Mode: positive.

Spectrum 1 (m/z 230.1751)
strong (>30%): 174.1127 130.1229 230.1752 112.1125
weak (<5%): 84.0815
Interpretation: [M+H]+ of C12H23NO3, probably Icaridin, CCC(C)OC(=O)N1CCCCC1CCO. Likely class: Piperidines. Elutes at 3.2 min.
Annotated peaks: 112.1125 C7H14N+; 130.1229 C7H16NO+ from *N1CCCCC1CCO; 174.1127 C8H16NO3+ from *OC(=O)N1CCCCC1CCO; 230.1752 C12H24NO3+ (precursor)
Ranked candidates for C12H23NO3 [M+H]+: Icaridin, CCC(C)OC(=O)N1CCCCC1CCO, p=81%; none of these, p=19%

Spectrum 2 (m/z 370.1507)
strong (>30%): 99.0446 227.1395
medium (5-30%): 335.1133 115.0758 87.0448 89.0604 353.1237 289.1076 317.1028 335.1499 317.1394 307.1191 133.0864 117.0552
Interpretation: Ion C17H24NO8+, likely [M+NH4]+ of C17H20O8; structure open. Elutes at 3.2 min.
Annotated peaks: 87.0448 C4H7O2+; 89.0604 C4H9O2+; 99.0446 C5H7O2+; 115.0758 C6H11O2+; 117.0552 C5H9O3+; 133.0864 C6H13O3+; 289.1076 C16H17O5+; 307.1191 C16H19O6+; 317.1028 C17H17O6+; 335.1133 C17H19O7+; 353.1237 C17H21O8+

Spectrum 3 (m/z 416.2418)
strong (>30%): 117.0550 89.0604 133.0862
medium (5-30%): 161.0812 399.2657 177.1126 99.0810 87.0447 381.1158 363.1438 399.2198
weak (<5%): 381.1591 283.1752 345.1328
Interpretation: Fragments with one fitting formula: 117.0550 C5H9O3+, 99.0810 C6H11O+, 89.0604 C4H9O2+, 87.0447 C4H7O2+. Possible markers: 89.0604 (polyethylene glycol unit). Ranked ion formulas (unconfirmed): C24H34NO5+ (69% of fragment height). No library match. Elutes at 3.3 min.

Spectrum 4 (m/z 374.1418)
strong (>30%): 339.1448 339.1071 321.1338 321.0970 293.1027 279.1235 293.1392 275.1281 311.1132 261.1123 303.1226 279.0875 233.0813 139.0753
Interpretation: The ion is C14H25NNaO9+. This ion alone may not settle the call. Elutes at 3.3 min.

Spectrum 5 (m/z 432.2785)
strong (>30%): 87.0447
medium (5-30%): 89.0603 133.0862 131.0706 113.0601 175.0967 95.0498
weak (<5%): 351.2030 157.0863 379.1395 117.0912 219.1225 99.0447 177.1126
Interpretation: [M+NH4]+ of C18H38O10, probably Nonaethylene glycol, OCCOCCOCCOCCOCCOCCOCCOCCOCCO. Likely class: Organooxygen compounds. Elutes at 3.3 min.
Annotated peaks: 87.0447 C4H7O2+; 89.0603 C4H9O2+ from *CCOCCO; 95.0498 C6H7O+; 113.0601 C6H9O2+; 131.0706 C6H11O3+; 133.0862 C6H13O3+ from *CCOCCOCCO; 157.0863 C8H13O3+; 175.0967 C8H15O4+; 351.2030 C16H31O8+
Ranked candidates for C18H38O10 [M+NH4]+: Nonaethylene glycol, OCCOCCOCCOCCOCCOCCOCCOCCOCCO, p=77%; none of these, p=23%

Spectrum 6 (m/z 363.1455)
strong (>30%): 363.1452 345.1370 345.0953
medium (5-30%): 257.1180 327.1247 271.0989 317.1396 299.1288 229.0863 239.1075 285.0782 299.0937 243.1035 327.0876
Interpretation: Ion formula probably C19H23O7+. Elutes at 3.3 min.
Annotated peaks: 229.0863 C14H13O3+; 239.1075 C16H15O2+; 243.1035 C15H15O3+; 257.1180 C16H17O3+; 271.0989 C16H15O4+; 285.0782 C16H13O5+; 299.0937 C17H15O5+; 299.1288 C18H19O4+; 317.1396 C18H21O5+; 327.1247 C19H19O5+; 363.1452 C19H23O7+ (precursor)

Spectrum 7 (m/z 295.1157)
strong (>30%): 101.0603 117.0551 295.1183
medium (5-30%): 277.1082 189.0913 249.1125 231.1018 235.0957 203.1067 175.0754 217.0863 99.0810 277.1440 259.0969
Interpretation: Ion formula probably C13H20NaO6+. This ion alone may not settle the call. Elutes at 3.4 min.
Annotated peaks: 99.0810 C6H11O+; 101.0603 C5H9O2+; 117.0551 C5H9O3+; 175.0754 C11H11O2+; 189.0913 C12H13O2+; 203.1067 C13H15O2+; 217.0863 C13H13O3+; 235.0957 C11H16NaO4+; 295.1183 C13H20NaO6+ (precursor)

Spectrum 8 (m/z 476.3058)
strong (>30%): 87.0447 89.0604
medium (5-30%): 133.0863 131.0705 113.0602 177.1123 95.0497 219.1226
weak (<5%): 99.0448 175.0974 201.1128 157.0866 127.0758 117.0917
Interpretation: [M+NH4]+ of C20H42O11, probably decaethylene glycol, OCCOCCOCCOCCOCCOCCOCCOCCOCCOCCO. Likely class: Organooxygen compounds. Elutes at 3.4 min.
Annotated peaks: 87.0447 C4H7O2+; 89.0604 C4H9O2+ from *CCOCCO; 95.0497 C6H7O+; 99.0448 C5H7O2+; 113.0602 C6H9O2+; 131.0705 C6H11O3+; 133.0863 C6H13O3+ from *CCOCCOCCO; 157.0866 C8H13O3+; 175.0974 C8H15O4+; 177.1123 C8H17O4+ from *CCOCCOCCOCCO; 201.1128 C10H17O4+
Ranked candidates for C20H42O11 [M+NH4]+: decaethylene glycol, OCCOCCOCCOCCOCCOCCOCCOCCOCCOCCO, p=72%; COC(COCCOCCOCCOCCOCCOCCOCCOCCO)OC, p=3%; none of these, p=25%

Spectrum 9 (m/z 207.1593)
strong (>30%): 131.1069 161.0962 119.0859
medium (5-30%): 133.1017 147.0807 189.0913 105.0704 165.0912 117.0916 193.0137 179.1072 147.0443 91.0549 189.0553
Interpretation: Ion C10H23O4+, likely [M+H]+ of C10H22O4; structure open. Elutes at 3.4 min.

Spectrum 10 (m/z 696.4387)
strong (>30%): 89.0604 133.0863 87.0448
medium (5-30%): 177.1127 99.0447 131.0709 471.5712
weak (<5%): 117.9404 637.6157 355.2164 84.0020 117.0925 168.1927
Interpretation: [M+NH4]+ of C30H62O16, probably HO-PEG15-OH, OCCOCCOCCOCCOCCOCCOCCOCCOCCOCCOCCOCCOCCOCCOCCO. Likely class: Organooxygen compounds. Elutes at 3.4 min.
Annotated peaks: 87.0448 C4H7O2+; 89.0604 C4H9O2+ from *CCOCCO; 99.0447 C5H7O2+; 117.0925 C6H13O2+; 131.0709 C6H11O3+; 133.0863 C6H13O3+ from *CCOCCOCCO; 177.1127 C8H17O4+ from *CCOCCOCCOCCO
Ranked candidates for C30H62O16 [M+NH4]+: HO-PEG15-OH, OCCOCCOCCOCCOCCOCCOCCOCCOCCOCCOCCOCCOCCOCCOCCO, p=88%; none of these, p=12%

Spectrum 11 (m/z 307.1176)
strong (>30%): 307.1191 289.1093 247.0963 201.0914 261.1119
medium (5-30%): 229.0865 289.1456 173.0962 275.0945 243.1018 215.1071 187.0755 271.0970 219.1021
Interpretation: Ion formula probably C16H19O6+. Elutes at 3.5 min.
Annotated peaks: 173.0962 C12H13O+; 187.0755 C12H11O2+; 201.0914 C13H13O2+; 215.1071 C14H15O2+; 219.1021 C13H15O3+; 229.0865 C14H13O3+; 243.1018 C15H15O3+; 271.0970 C16H15O4+; 289.1093 C16H17O5+; 307.1191 C16H19O6+ (precursor)

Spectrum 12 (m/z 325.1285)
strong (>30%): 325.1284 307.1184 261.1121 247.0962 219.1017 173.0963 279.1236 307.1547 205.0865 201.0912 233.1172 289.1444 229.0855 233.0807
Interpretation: Ion C16H21O7+, likely [M+H]+ of C16H20O7; structure open. Elutes at 3.5 min.
Annotated peaks: 173.0963 C12H13O+; 201.0912 C13H13O2+; 205.0865 C12H13O3+; 219.1017 C13H15O3+; 233.1172 C14H17O3+; 261.1121 C15H17O4+; 279.1236 C15H19O5+; 307.1184 C16H19O6+; 325.1284 C16H21O7+ (precursor)

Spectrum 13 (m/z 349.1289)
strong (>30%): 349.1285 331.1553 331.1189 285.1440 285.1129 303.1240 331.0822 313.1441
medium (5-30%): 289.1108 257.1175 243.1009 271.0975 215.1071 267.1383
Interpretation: Ion formula probably C18H21O7+. This ion alone may not settle the call. Elutes at 3.5 min.
Annotated peaks: 215.1071 C14H15O2+; 257.1175 C16H17O3+; 271.0975 C16H15O4+; 285.1129 C17H17O4+; 303.1240 C17H19O5+; 331.1189 C18H19O6+; 349.1285 C18H21O7+ (precursor)

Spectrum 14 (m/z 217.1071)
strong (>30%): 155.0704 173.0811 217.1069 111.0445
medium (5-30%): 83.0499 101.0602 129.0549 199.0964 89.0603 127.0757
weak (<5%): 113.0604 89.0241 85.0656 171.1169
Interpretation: [M+H]+ of C10H16O5; best candidate, uncertain: Lactone G (AA-DEG), O=C1CCCCC(=O)OCCOCCO1. Elutes at 3.5 min.
Annotated peaks: 83.0499 C5H7O+; 89.0603 C4H9O2+; 101.0602 C5H9O2+; 111.0445 C6H7O2+; 127.0757 C7H11O2+; 129.0549 C6H9O3+; 155.0704 C8H11O3+; 173.0811 C8H13O4+; 217.1069 C10H17O5+ (precursor)
Ranked candidates for C10H16O5 [M+H]+: Lactone G (AA-DEG), O=C1CCCCC(=O)OCCOCCO1, p=62%; none of these, p=38%

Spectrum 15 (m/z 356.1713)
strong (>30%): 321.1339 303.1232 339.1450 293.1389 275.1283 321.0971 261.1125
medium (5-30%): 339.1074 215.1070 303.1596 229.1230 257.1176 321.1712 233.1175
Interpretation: Likely calcium adduct ion: CaC13H32O8+. Elutes at 3.5 min.

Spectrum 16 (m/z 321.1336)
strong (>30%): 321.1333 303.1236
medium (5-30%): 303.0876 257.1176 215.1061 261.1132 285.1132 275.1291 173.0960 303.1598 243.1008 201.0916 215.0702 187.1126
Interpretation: Ion C17H21O6+, likely [M+H]+ of C17H20O6; structure open. Elutes at 3.5 min.
Annotated peaks: 173.0960 C12H13O+; 187.1126 C13H15O+; 201.0916 C13H13O2+; 257.1176 C16H17O3+; 261.1132 C15H17O4+; 275.1291 C16H19O4+; 285.1132 C17H17O4+; 303.1236 C17H19O5+; 321.1333 C17H21O6+ (precursor)

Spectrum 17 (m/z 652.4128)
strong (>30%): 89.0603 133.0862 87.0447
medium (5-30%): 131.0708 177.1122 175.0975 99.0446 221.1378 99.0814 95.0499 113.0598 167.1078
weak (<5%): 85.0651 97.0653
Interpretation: [M+NH4]+ of C28H58O15; best candidate, uncertain: HO-PEG14-OH, OCCOCCOCCOCCOCCOCCOCCOCCOCCOCCOCCOCCOCCOCCO. Likely class: Organooxygen compounds. Elutes at 3.5 min.
Annotated peaks: 85.0651 C5H9O+; 87.0447 C4H7O2+; 89.0603 C4H9O2+; 95.0499 C6H7O+; 97.0653 C6H9O+; 99.0446 C5H7O2+; 99.0814 C6H11O+; 113.0598 C6H9O2+; 131.0708 C6H11O3+; 133.0862 C6H13O3+; 167.1078 C10H15O2+; 175.0975 C8H15O4+; 177.1122 C8H17O4+
Ranked candidates for C28H58O15 [M+NH4]+: HO-PEG14-OH, OCCOCCOCCOCCOCCOCCOCCOCCOCCOCCOCCOCCOCCOCCO, p=66%; none of these, p=34%

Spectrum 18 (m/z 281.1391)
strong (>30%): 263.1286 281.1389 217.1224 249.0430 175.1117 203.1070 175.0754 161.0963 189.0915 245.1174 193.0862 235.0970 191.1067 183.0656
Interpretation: Ion C15H21O5+, likely [M+H]+ of C15H20O5; structure open. Elutes at 3.6 min.
Annotated peaks: 161.0963 C11H13O+; 175.0754 C11H11O2+; 175.1117 C12H15O+; 183.0656 C9H11O4+; 189.0915 C12H13O2+; 191.1067 C12H15O2+; 193.0862 C11H13O3+; 203.1070 C13H15O2+; 217.1224 C14H17O2+; 235.0970 C13H15O4+; 245.1174 C15H17O3+; 263.1286 C15H19O4+; 281.1389 C15H21O5+ (precursor)

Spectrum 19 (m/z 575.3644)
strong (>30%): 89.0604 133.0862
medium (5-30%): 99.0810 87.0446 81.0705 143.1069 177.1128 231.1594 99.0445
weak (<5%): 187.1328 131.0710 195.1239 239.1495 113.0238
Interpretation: Ion C26H55O13+, likely [M+H]+ of C26H54O13; structure open. Likely class: Organooxygen compounds. Elutes at 3.6 min.
Annotated peaks: 81.0705 C6H9+; 87.0446 C4H7O2+; 89.0604 C4H9O2+; 99.0445 C5H7O2+; 99.0810 C6H11O+; 131.0710 C6H11O3+; 133.0862 C6H13O3+; 143.1069 C8H15O2+; 177.1128 C8H17O4+; 187.1328 C10H19O3+; 231.1594 C12H23O4+
Ranked candidates for C26H54O13 [M+H]+: CCC(CO)(COCCOCCOCCOCCOCCO)COCCOCCOCCOCCOCCO (in silico), p=11%; none of these, p=89%

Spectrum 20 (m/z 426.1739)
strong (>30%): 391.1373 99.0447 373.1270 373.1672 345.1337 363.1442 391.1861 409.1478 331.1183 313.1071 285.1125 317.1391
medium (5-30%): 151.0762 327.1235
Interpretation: Losses from the precursor: NH3 to 409.1478, H2O + NH3 to 391.1373. Ranked ion formulas (unconfirmed): C24H28NO4S+ (77% of fragment height). The first would be C24H27NO4S as [M+H]+. Assuming C24H28NO4S+: fragment formulas: 409.1478 C24H25O4S+, 391.1373 C24H23O3S+, 373.1270 C24H21O2S+, 363.1442 C23H23O2S+, 345.1337 C23H21OS+, 313.1071 C22H17S+, 285.1125 C17H17O4+, 151.0762 C9H11O2+, 99.0447 C5H7O2+. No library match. Elutes at 3.6 min.

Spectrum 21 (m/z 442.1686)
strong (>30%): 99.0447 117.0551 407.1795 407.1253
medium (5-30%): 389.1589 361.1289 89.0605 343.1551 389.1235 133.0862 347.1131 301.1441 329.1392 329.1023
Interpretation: Ion formula probably C24H28NO5S+. Elutes at 3.6 min.
Annotated peaks: 99.0447 C5H7O2+; 117.0551 C5H9O3+; 301.1441 C18H21O4+; 329.1023 C22H17OS+; 329.1392 C19H21O5+; 343.1551 C20H23O5+; 347.1131 C22H19O2S+; 361.1289 C23H21O2S+; 389.1235 C24H21O3S+

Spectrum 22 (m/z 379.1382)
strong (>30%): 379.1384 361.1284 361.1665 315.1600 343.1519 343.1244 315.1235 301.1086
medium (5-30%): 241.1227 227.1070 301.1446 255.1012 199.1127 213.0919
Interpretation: Ion formula probably C19H23O8+. Elutes at 3.6 min.
Annotated peaks: 199.1127 C14H15O+; 213.0919 C14H13O2+; 227.1070 C15H15O2+; 241.1227 C16H17O2+; 301.1086 C17H17O5+; 301.1446 C18H21O4+; 315.1235 C18H19O5+; 361.1284 C19H21O7+; 379.1384 C19H23O8+ (precursor)

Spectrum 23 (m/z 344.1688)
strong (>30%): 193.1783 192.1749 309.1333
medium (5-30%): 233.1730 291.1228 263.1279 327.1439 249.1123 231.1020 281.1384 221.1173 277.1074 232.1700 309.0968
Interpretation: Losses from the precursor: NH3 to 327.1439, H2O + NH3 to 309.1333. Formula: undetermined. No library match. Elutes at 3.6 min.

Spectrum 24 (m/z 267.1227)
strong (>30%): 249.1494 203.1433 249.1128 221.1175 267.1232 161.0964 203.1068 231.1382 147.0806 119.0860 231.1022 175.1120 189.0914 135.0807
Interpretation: The ion is C14H19O5+. Elutes at 3.6 min.
Annotated peaks: 119.0860 C9H11+; 135.0807 C9H11O+; 147.0806 C10H11O+; 161.0964 C11H13O+; 175.1120 C12H15O+; 189.0914 C12H13O2+; 203.1068 C13H15O2+; 221.1175 C13H17O3+; 231.1022 C14H15O3+; 249.1128 C14H17O4+; 267.1232 C14H19O5+ (precursor)

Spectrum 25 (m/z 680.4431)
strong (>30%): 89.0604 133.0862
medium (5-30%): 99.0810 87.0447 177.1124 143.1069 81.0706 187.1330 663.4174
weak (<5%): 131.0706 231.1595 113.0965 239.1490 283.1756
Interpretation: [M+NH4]+ of C30H62O15; a weak lead is OCCOCCOCCOCCOCCOCCOCCCCOCCOCCOCCOCCOCCOCCOCCO or something close to it. Likely class: Organooxygen compounds. Elutes at 3.6 min.
Annotated peaks: 81.0706 C6H9+; 87.0447 C4H7O2+; 89.0604 C4H9O2+; 99.0810 C6H11O+; 131.0706 C6H11O3+; 133.0862 C6H13O3+; 143.1069 C8H15O2+; 177.1124 C8H17O4+; 187.1330 C10H19O3+; 663.4174 C30H63O15+
Ranked candidates for C30H62O15 [M+NH4]+: CCOCCOCCOCCOCCOCCOCCOCCOCCOCCOCCOCCOCCOCCOCCO, p=30%; OCCOCCOCCOCCOCCOCCOCCCCOCCOCCOCCOCCOCCOCCOCCO, p=17%; none of these, p=53%

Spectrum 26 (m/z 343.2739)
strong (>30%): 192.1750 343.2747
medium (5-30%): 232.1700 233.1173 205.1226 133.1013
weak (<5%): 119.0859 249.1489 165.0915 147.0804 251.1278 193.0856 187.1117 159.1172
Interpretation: Ion C22H35N2O+, likely [M+H]+ of C22H34N2O; structure open. Elutes at 3.7 min.
Annotated peaks: 119.0859 C9H11+; 133.1013 C10H13+; 192.1750 C13H22N+; 232.1700 C15H22NO+; 343.2747 C22H35N2O+ (precursor)

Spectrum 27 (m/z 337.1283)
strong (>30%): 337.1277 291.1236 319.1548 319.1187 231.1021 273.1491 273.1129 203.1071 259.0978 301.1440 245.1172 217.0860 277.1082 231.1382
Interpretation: Ion formula probably C17H21O7+. Elutes at 3.7 min.
Annotated peaks: 203.1071 C13H15O2+; 217.0860 C13H13O3+; 231.1021 C14H15O3+; 231.1382 C15H19O2+; 245.1172 C15H17O3+; 259.0978 C15H15O4+; 273.1129 C16H17O4+; 277.1082 C15H17O5+; 291.1236 C16H19O5+; 319.1187 C17H19O6+; 337.1277 C17H21O7+ (precursor)

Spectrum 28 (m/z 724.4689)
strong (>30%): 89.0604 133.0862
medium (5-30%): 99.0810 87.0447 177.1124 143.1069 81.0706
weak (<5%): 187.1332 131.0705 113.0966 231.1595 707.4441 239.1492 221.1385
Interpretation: Ion formula probably C32H70NO16+. Elutes at 3.7 min.
Annotated peaks: 81.0706 C6H9+; 87.0447 C4H7O2+; 89.0604 C4H9O2+; 99.0810 C6H11O+; 131.0705 C6H11O3+; 133.0862 C6H13O3+; 143.1069 C8H15O2+; 177.1124 C8H17O4+; 187.1332 C10H19O3+
Ranked candidates for C32H66O16 [M+NH4]+: OCCOCCOCCOCCOCCOCCOCCOCCCCOCCOCCOCCOCCOCCOCCOCCO (in silico), p=11%; CCOCCOCCOCCOCCOCCOCCOCCOCCOCCOCCOCCOCCOCCOCCOCCO, p=4%; none of these, p=85%

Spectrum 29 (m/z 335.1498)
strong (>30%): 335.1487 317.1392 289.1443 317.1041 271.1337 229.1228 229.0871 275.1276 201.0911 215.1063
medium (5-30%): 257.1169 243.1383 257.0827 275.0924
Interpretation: Ion C18H23O6+, likely [M+H]+ of C18H22O6; structure open. Elutes at 3.7 min.
Annotated peaks: 201.0911 C13H13O2+; 229.0871 C14H13O3+; 229.1228 C15H17O2+; 243.1383 C16H19O2+; 257.0827 C15H13O4+; 271.1337 C17H19O3+; 275.0924 C15H15O5+; 289.1443 C17H21O4+; 317.1392 C18H21O5+; 335.1487 C18H23O6+ (precursor)

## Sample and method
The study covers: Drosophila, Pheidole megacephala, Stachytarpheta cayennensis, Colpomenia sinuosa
Acquired on: Q Exactive
Run details: material: seawater dissolved organic matter; method: C18 reverse phase, positive mode, Q Exactive; extract: methanol (100%); latitude and longitude as deposited: 21.59 N, 157.95 W
Project: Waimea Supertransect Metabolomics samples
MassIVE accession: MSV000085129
